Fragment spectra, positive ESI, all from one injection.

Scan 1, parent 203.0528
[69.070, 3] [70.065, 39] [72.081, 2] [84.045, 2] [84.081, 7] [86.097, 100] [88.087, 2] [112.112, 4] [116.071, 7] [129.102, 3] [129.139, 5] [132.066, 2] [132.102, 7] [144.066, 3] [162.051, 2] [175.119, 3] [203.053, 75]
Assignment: No formula scored well. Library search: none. Elutes at 38 s.

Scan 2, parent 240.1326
[60.045, 3](C2H6NO+ loss of C7H13N2NaO2) [61.029, 2](C2H5O2+ loss of C7H14N3NaO) [70.066, 15](C4H8N+ loss of C5H11N2NaO3) [72.081, 3](C4H10N+ loss of C5H9N2NaO3) [74.060, 2](C3H8NO+ loss of C6H11N2NaO2) [84.045, 8](C4H6NO+ loss of C5H13N2NaO2) [84.081, 21](C5H10N+ loss of C4H9N2NaO3) [85.029, 3](C4H5O2+ loss of C5H14N3NaO) [85.911, 2] [90.977, 3] [97.029, 3](C5H5O2+ loss of C4H14N3NaO) [110.071, 6](C5H8N3+ loss of C4H11NaO3) [111.092, 8](C6H11N2+ loss of C3H8NNaO3) [112.037, 11](C3H7NNaO2+ loss of C6H12N2O) [112.087, 3](C5H10N3+ loss of C4H9NaO3) [123.089, 6](C5H12N2Na+ loss of C4H7NO3) [127.087, 4](C6H11N2O+ loss of C3H8NNaO2) [129.102, 26](C6H13N2O+ loss of C3H6NNaO2) [130.106, 3] [139.087, 4](C7H11N2O+ loss of C2H8NNaO2) [151.048, 13](C5H8N2NaO2+ loss of C4H11NO) [151.084, 54](C6H12N2NaO+ loss of C3H7NO2) [152.019, 2] [152.032, 7](C5H7NNaO3+ loss of C4H12N2) [164.930, 37] [169.059, 24](C5H10N2NaO3+ loss of C4H9N) [169.096, 6](C6H14N2NaO2+ loss of C3H5NO) [180.027, 5] [195.112, 3] [197.008, 4] [199.069, 4] [206.042, 4] [222.086, 3] [223.069, 4] [223.145, 8] [240.133, 100](C9H19N3NaO3+ precursor)
Assignment: Tentative composition C9H19N3NaO3+. This spectrum alone may not be enough to confirm it. (p = 0.75). Elutes at 37 s.
Ranked candidates for C9H19N3O3 [M+Na]+: 0.16 Ala-Lys, CC(N)C(=O)NC(CCCCN)C(=O)O | 0.05 lysyl-alanine, CC(NC(=O)C(N)CCCCN)C(=O)O | 0.79 not listed

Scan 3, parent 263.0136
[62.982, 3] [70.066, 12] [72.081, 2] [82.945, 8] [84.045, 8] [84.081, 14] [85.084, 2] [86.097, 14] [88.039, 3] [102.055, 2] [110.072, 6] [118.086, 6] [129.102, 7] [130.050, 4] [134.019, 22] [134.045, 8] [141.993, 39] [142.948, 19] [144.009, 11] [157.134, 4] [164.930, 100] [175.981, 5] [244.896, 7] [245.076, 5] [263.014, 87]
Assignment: Ion formula C6H12N2NaO4S2+; adduct and structure open. Elutes at 37 s.

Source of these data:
Organism or sample type: Bacteroides thetaiotaomicron
Acquired on: Q Exactive
Preparation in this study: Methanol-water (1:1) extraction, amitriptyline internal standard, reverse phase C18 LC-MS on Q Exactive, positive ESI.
Setting: anaerobic
Time: 6 h
Medium: diluted BHI
Method: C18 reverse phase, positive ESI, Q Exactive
Treatment: phloretin
Extract: methanol-water (1:1)
Material: culture supernatant
Dose: 10 uL
Strain: VPI-5482
Title: Bacteroides thetaiotaomicron
Keywords: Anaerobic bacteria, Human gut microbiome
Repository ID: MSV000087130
